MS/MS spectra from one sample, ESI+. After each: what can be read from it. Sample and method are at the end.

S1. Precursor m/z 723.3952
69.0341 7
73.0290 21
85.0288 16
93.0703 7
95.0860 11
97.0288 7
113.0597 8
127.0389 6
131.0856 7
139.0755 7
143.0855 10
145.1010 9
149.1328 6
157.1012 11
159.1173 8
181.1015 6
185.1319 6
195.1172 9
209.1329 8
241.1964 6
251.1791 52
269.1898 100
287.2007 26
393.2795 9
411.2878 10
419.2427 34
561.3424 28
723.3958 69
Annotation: Likely formula C38H58O13 ([M+H]+, ion C38H59O13+). Class: Steroids and steroid derivatives. (p = 0.80). Retention 1.8 min.
Peak formulas, by exact mass: 723.3958 = precursor; 561.3424 = C32H49O8+; 419.2427 = C24H35O6+; 411.2878 = C27H39O3+; 393.2795 = C27H37O2+; 287.2007 = C19H27O2+; 269.1898 = C19H25O+; 251.1791 = C19H23+; 241.1964 = C18H25+; 209.1329 = C16H17+; 195.1172 = C15H15+; 185.1319 = C14H17+; 181.1015 = C14H13+; 159.1173 = C12H15+; 157.1012 = C12H13+; 149.1328 = C11H17+; 145.1010 = C11H13+; 143.0855 = C11H11+; 139.0755 = C8H11O2+; 131.0856 = C10H11+; 127.0389 = C6H7O3+; 113.0597 = C6H9O2+; 97.0288 = C5H5O2+; 95.0860 = C7H11+; 93.0703 = C7H9+; 85.0288 = C4H5O2+; 73.0290 = C3H5O2+; 69.0341 = C4H5O+

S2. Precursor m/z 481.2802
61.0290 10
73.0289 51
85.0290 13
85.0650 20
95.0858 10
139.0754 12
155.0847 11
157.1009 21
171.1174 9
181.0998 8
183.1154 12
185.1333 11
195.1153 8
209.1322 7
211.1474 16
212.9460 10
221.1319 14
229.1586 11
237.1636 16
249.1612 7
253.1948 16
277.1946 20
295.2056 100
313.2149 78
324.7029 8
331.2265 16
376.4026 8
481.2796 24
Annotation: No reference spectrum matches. No confident formula. Small ions: 171.1174 C13H15+, 95.0858 C7H11+, 85.0290 C4H5O2+, 73.0289 C3H5O2+, 61.0290 C2H5O2+. Retention 2.0 min.

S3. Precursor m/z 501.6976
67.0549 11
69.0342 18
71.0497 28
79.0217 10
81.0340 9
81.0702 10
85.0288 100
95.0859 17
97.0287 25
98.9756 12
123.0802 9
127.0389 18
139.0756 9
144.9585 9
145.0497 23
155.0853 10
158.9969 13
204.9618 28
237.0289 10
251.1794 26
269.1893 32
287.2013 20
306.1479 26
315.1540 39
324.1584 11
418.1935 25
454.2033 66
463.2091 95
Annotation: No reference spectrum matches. No confident formula. Small ions: 155.0853 C12H11+, 95.0859 C7H11+, 85.0288 C4H5O2+, 81.0702 C6H9+, 67.0549 C5H7+. Retention 1.8 min.

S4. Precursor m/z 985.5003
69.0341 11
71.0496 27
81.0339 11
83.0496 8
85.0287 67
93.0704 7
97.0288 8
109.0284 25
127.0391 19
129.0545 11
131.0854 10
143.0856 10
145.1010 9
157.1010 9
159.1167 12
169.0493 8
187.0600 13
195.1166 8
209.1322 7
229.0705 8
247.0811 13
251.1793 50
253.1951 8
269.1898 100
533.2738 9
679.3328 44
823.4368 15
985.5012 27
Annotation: Likely formula C49H76O20 ([M+H]+, ion C49H77O20+). Class: Steroids and steroid derivatives. (p = 0.83). Retention 2.1 min.
Peak formulas, by exact mass: 985.5012 = precursor; 823.4368 = C39H67O18+; 269.1898 = C19H25O+; 253.1951 = C19H25+; 251.1793 = C19H23+; 247.0811 = C10H15O7+; 229.0705 = C10H13O6+; 209.1322 = C16H17+; 195.1166 = C15H15+; 187.0600 = C8H11O5+; 169.0493 = C8H9O4+; 159.1167 = C12H15+; 157.1010 = C12H13+; 145.1010 = C11H13+; 143.0856 = C11H11+; 131.0854 = C10H11+; 129.0545 = C6H9O3+; 127.0391 = C6H7O3+; 109.0284 = C6H5O2+; 97.0288 = C5H5O2+; 93.0704 = C7H9+; 85.0287 = C4H5O2+; 83.0496 = C5H7O+; 81.0339 = C5H5O+; 71.0496 = C4H7O+; 69.0341 = C4H5O+

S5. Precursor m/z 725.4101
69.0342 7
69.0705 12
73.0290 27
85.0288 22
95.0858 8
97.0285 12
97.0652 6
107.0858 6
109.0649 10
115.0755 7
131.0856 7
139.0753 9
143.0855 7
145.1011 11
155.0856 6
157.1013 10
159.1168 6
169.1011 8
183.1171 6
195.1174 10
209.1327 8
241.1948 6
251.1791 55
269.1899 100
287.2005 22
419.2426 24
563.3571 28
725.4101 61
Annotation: [M+H]+ of C38H60O13; a weak lead is CC1CCC2(OC1)OC1CC3C4CC=C5CC(O)CC(OC6OCC(O)C(O)C6OC6OC(CO)C(O)C(O)C6O)C5(C)C4CCC3(C)C1C2C or something close to it. Class: Steroids and steroid derivatives. (p = 0.50). Retention 1.9 min.
Peak formulas, by exact mass: 725.4101 = precursor; 563.3571 = C32H51O8+; 419.2426 = C24H35O6+; 287.2005 = C19H27O2+; 269.1899 = C19H25O+; 251.1791 = C19H23+; 241.1948 = C18H25+; 209.1327 = C16H17+; 195.1174 = C15H15+; 183.1171 = C14H15+; 169.1011 = C13H13+; 159.1168 = C12H15+; 157.1013 = C12H13+; 155.0856 = C12H11+; 145.1011 = C11H13+; 143.0855 = C11H11+; 139.0753 = C8H11O2+; 131.0856 = C10H11+; 115.0755 = C6H11O2+; 109.0649 = C7H9O+; 107.0858 = C8H11+; 97.0652 = C6H9O+; 97.0285 = C5H5O2+; 95.0858 = C7H11+; 85.0288 = C4H5O2+; 73.0290 = C3H5O2+; 69.0705 = C5H9+; 69.0342 = C4H5O+

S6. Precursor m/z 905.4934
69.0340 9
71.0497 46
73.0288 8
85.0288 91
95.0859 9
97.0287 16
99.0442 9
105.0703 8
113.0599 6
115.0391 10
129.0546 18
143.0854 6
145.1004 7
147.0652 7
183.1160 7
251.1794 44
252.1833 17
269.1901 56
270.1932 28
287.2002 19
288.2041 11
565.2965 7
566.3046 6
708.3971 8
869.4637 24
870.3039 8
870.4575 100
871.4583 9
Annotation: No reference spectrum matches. No confident formula. Losses from the precursor: H2O + NH3 to 870.4575. Small ions: 143.0854 C11H11+, 115.0391 C5H7O3+, 105.0703 C8H9+, 95.0859 C7H11+, 85.0288 C4H5O2+, 73.0288 C3H5O2+. Retention 1.8 min.

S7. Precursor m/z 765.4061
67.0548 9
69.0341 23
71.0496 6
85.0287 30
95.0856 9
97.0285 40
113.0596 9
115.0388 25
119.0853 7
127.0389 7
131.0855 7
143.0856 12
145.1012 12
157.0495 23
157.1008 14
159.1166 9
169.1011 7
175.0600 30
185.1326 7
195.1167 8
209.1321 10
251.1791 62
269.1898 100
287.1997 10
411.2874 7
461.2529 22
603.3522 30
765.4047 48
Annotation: Likely formula C40H60O14 ([M+H]+, ion C40H61O14+). Class: Steroids and steroid derivatives. (p = 0.84). Retention 2.1 min.
Peak formulas, by exact mass: 765.4047 = precursor; 603.3522 = C34H51O9+; 461.2529 = C26H37O7+; 411.2874 = C27H39O3+; 287.1997 = C19H27O2+; 269.1898 = C19H25O+; 251.1791 = C19H23+; 209.1321 = C16H17+; 195.1167 = C15H15+; 185.1326 = C14H17+; 175.0600 = C7H11O5+; 169.1011 = C13H13+; 159.1166 = C12H15+; 157.1008 = C12H13+; 157.0495 = C7H9O4+; 145.1012 = C11H13+; 143.0856 = C11H11+; 131.0855 = C10H11+; 127.0389 = C6H7O3+; 119.0853 = C9H11+; 115.0388 = C5H7O3+; 113.0596 = C6H9O2+; 97.0285 = C5H5O2+; 95.0856 = C7H11+; 85.0287 = C4H5O2+; 71.0496 = C4H7O+; 69.0341 = C4H5O+; 67.0548 = C5H7+

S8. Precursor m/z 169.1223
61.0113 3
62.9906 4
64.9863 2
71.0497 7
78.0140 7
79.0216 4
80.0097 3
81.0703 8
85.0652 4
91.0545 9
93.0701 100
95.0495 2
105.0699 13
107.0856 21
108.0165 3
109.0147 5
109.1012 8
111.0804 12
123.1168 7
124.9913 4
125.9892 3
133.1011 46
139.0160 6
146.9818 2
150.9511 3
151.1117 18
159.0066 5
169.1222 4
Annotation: Likely formula C10H16O2 ([M+H]+, ion C10H17O2+). (p = 0.83). Retention 2.2 min.
Peak formulas, by exact mass: 169.1222 = precursor; 151.1117 = C10H15O+; 133.1011 = C10H13+; 123.1168 = C9H15+; 111.0804 = C7H11O+; 109.1012 = C8H13+; 107.0856 = C8H11+; 105.0699 = C8H9+; 93.0701 = C7H9+; 91.0545 = C7H7+; 81.0703 = C6H9+; 71.0497 = C4H7O+

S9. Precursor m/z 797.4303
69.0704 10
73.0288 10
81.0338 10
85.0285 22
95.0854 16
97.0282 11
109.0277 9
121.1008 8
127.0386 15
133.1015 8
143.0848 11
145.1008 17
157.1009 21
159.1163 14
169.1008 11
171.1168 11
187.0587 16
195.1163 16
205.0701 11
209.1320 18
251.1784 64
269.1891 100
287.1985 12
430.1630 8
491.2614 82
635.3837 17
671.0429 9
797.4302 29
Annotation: Likely formula C41H64O15 ([M+H]+, ion C41H65O15+). Class: Steroids and steroid derivatives. (p = 0.76). Retention 2.0 min.
Peak formulas, by exact mass: 797.4302 = precursor; 491.2614 = C27H39O8+; 287.1985 = C19H27O2+; 269.1891 = C19H25O+; 251.1784 = C19H23+; 209.1320 = C16H17+; 205.0701 = C8H13O6+; 195.1163 = C15H15+; 187.0587 = C8H11O5+; 171.1168 = C13H15+; 169.1008 = C13H13+; 159.1163 = C12H15+; 157.1009 = C12H13+; 145.1008 = C11H13+; 143.0848 = C11H11+; 133.1015 = C10H13+; 127.0386 = C6H7O3+; 121.1008 = C9H13+; 109.0277 = C6H5O2+; 97.0282 = C5H5O2+; 95.0854 = C7H11+; 85.0285 = C4H5O2+; 81.0338 = C5H5O+; 73.0288 = C3H5O2+; 69.0704 = C5H9+

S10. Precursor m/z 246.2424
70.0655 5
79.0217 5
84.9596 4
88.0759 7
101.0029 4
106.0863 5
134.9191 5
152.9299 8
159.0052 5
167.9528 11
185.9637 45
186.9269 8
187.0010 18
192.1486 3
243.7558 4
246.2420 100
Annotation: Likely formula C14H28O2 ([M+NH4]+, ion C14H32NO2+). Retention 2.7 min.

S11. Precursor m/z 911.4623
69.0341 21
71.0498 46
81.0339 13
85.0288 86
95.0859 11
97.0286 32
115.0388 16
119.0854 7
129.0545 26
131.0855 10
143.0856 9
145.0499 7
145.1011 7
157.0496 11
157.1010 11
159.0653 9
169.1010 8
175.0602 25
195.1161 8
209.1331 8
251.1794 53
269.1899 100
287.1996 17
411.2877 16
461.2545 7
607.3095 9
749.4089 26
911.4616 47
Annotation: Likely formula C46H70O18 ([M+H]+, ion C46H71O18+). Class: Steroids and steroid derivatives. (p = 0.72). Retention 2.1 min.
Peak formulas, by exact mass: 911.4616 = precursor; 749.4089 = C40H61O13+; 607.3095 = C32H47O11+; 461.2545 = C26H37O7+; 411.2877 = C27H39O3+; 287.1996 = C19H27O2+; 269.1899 = C19H25O+; 251.1794 = C19H23+; 209.1331 = C16H17+; 195.1161 = C15H15+; 175.0602 = C7H11O5+; 169.1010 = C13H13+; 159.0653 = C7H11O4+; 157.1010 = C12H13+; 157.0496 = C7H9O4+; 145.1011 = C11H13+; 145.0499 = C6H9O4+; 143.0856 = C11H11+; 131.0855 = C10H11+; 129.0545 = C6H9O3+; 119.0854 = C9H11+; 115.0388 = C5H7O3+; 97.0286 = C5H5O2+; 95.0859 = C7H11+; 85.0288 = C4H5O2+; 81.0339 = C5H5O+; 71.0498 = C4H7O+; 69.0341 = C4H5O+

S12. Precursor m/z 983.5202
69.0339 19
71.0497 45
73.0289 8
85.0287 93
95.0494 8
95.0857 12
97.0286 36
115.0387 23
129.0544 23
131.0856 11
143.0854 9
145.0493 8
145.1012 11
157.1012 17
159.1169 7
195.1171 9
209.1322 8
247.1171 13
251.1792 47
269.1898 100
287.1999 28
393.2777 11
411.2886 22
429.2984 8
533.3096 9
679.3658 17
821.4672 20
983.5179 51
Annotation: Likely formula C50H78O19 ([M+H]+, ion C50H79O19+). Class: Steroids and steroid derivatives. (p = 0.81). Retention 2.3 min.
Peak formulas, by exact mass: 983.5179 = precursor; 821.4672 = C44H69O14+; 679.3658 = C36H55O12+; 429.2984 = C27H41O4+; 411.2886 = C27H39O3+; 393.2777 = C27H37O2+; 287.1999 = C19H27O2+; 269.1898 = C19H25O+; 251.1792 = C19H23+; 247.1171 = C11H19O6+; 209.1322 = C16H17+; 195.1171 = C15H15+; 159.1169 = C12H15+; 157.1012 = C12H13+; 145.1012 = C11H13+; 145.0493 = C6H9O4+; 143.0854 = C11H11+; 131.0856 = C10H11+; 129.0544 = C6H9O3+; 115.0387 = C5H7O3+; 97.0286 = C5H5O2+; 95.0857 = C7H11+; 95.0494 = C6H7O+; 85.0287 = C4H5O2+; 73.0289 = C3H5O2+; 71.0497 = C4H7O+; 69.0339 = C4H5O+

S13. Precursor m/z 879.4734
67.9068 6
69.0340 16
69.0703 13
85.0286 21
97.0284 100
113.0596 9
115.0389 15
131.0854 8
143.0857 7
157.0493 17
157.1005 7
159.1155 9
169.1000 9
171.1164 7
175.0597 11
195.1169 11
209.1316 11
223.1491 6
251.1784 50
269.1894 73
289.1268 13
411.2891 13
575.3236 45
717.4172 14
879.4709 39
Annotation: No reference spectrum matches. No confident formula. Losses from the precursor: C6H10O5 to 717.4172. Small ions: 143.0857 C11H11+, 131.0854 C10H11+, 115.0389 C5H7O3+, 85.0286 C4H5O2+, 69.0703 C5H9+. Retention 2.3 min.

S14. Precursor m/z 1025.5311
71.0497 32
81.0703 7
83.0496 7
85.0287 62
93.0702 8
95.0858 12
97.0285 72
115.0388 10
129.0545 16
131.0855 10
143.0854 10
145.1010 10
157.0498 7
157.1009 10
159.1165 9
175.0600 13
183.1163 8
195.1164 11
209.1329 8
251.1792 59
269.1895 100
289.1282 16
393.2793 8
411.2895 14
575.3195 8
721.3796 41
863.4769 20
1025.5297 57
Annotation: Tentative composition C52H81O20+. (p = 0.57). Retention 2.4 min.
Peak formulas, by exact mass: 1025.5297 = precursor; 863.4769 = C46H71O15+; 575.3195 = C32H47O9+; 411.2895 = C27H39O3+; 393.2793 = C27H37O2+; 289.1282 = C13H21O7+; 269.1895 = C19H25O+; 251.1792 = C19H23+; 209.1329 = C16H17+; 195.1164 = C15H15+; 183.1163 = C14H15+; 175.0600 = C7H11O5+; 159.1165 = C12H15+; 157.1009 = C12H13+; 157.0498 = C7H9O4+; 145.1010 = C11H13+; 143.0854 = C11H11+; 131.0855 = C10H11+; 129.0545 = C6H9O3+; 115.0388 = C5H7O3+; 97.0285 = C5H5O2+; 95.0858 = C7H11+; 93.0702 = C7H9+; 85.0287 = C4H5O2+; 83.0496 = C5H7O+; 81.0703 = C6H9+; 71.0497 = C4H7O+

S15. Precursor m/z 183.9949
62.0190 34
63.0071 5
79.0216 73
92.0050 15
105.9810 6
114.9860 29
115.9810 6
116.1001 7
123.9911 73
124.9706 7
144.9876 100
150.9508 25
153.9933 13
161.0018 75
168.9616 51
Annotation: Reads as inorganic or metal-containing ion. A better scan would help confirm this. (p = 0.78). Retention 2.3 min.

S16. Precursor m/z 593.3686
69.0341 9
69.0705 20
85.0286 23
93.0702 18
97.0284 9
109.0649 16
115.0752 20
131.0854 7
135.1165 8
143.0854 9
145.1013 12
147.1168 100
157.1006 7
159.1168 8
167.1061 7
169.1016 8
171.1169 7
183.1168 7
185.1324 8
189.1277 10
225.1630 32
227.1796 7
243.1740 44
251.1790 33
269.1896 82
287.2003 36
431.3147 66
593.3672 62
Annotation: Likely formula C33H52O9 ([M+H]+, ion C33H53O9+). (p = 0.89). Retention 2.0 min.
Peak formulas, by exact mass: 593.3672 = precursor; 431.3147 = C27H43O4+; 287.2003 = C19H27O2+; 269.1896 = C19H25O+; 251.1790 = C19H23+; 243.1740 = C17H23O+; 227.1796 = C17H23+; 225.1630 = C17H21+; 189.1277 = C13H17O+; 185.1324 = C14H17+; 183.1168 = C14H15+; 171.1169 = C13H15+; 169.1016 = C13H13+; 167.1061 = C10H15O2+; 159.1168 = C12H15+; 157.1006 = C12H13+; 147.1168 = C11H15+; 145.1013 = C11H13+; 143.0854 = C11H11+; 135.1165 = C10H15+; 131.0854 = C10H11+; 115.0752 = C6H11O2+; 109.0649 = C7H9O+; 97.0284 = C5H5O2+; 93.0702 = C7H9+; 85.0286 = C4H5O2+; 69.0705 = C5H9+; 69.0341 = C4H5O+

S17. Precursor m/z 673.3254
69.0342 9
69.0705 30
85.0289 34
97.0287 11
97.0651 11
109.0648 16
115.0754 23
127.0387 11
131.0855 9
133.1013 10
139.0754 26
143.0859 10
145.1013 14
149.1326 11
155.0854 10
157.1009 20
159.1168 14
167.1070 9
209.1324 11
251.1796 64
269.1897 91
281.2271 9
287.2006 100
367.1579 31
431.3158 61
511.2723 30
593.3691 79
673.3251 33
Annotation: Likely formula C33H52O12S ([M+H]+, ion C33H53O12S+). (p = 0.82). Retention 1.9 min.
Peak formulas, by exact mass: 673.3251 = precursor; 593.3691 = C33H53O9+; 511.2723 = C27H43O7S+; 287.2006 = C19H27O2+; 269.1897 = C19H25O+; 251.1796 = C19H23+; 209.1324 = C16H17+; 167.1070 = C10H15O2+; 159.1168 = C12H15+; 157.1009 = C12H13+; 155.0854 = C12H11+; 149.1326 = C11H17+; 145.1013 = C11H13+; 143.0859 = C11H11+; 139.0754 = C8H11O2+; 133.1013 = C10H13+; 131.0855 = C10H11+; 127.0387 = C6H7O3+; 115.0754 = C6H11O2+; 109.0648 = C7H9O+; 97.0651 = C6H9O+; 97.0287 = C5H5O2+; 85.0289 = C4H5O2+; 69.0705 = C5H9+; 69.0342 = C4H5O+

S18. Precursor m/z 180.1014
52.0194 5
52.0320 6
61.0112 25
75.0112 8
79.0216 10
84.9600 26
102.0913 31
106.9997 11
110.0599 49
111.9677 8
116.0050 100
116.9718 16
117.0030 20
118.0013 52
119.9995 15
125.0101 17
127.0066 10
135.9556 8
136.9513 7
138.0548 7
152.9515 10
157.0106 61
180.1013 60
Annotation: Tentative composition C10H14NO2+. Much of the strong signal is not assigned to this ion. Retention 2.7 min.

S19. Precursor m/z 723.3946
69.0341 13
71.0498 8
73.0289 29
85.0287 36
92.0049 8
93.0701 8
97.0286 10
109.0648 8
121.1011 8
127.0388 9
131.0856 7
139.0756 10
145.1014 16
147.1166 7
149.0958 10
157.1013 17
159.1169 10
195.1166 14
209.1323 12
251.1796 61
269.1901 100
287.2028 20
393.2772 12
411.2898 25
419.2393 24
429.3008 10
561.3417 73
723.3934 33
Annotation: Likely formula C38H58O13 ([M+H]+, ion C38H59O13+). Class: Steroids and steroid derivatives. (p = 0.85). Retention 2.4 min.
Peak formulas, by exact mass: 723.3934 = precursor; 561.3417 = C32H49O8+; 429.3008 = C27H41O4+; 419.2393 = C24H35O6+; 411.2898 = C27H39O3+; 393.2772 = C27H37O2+; 287.2028 = C19H27O2+; 269.1901 = C19H25O+; 251.1796 = C19H23+; 209.1323 = C16H17+; 195.1166 = C15H15+; 159.1169 = C12H15+; 157.1013 = C12H13+; 149.0958 = C10H13O+; 147.1166 = C11H15+; 145.1014 = C11H13+; 139.0756 = C8H11O2+; 131.0856 = C10H11+; 127.0388 = C6H7O3+; 121.1011 = C9H13+; 109.0648 = C7H9O+; 97.0286 = C5H5O2+; 93.0701 = C7H9+; 85.0287 = C4H5O2+; 73.0289 = C3H5O2+; 71.0498 = C4H7O+; 69.0341 = C4H5O+

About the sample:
Acquired on: LTQ Orbitrap
Preparation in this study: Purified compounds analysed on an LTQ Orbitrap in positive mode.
Run details: material: purified plant natural compounds; method: LTQ Orbitrap, positive mode; run type: standard
Dataset: MSMS-Chooser-[PF077-STDS-01]
Repository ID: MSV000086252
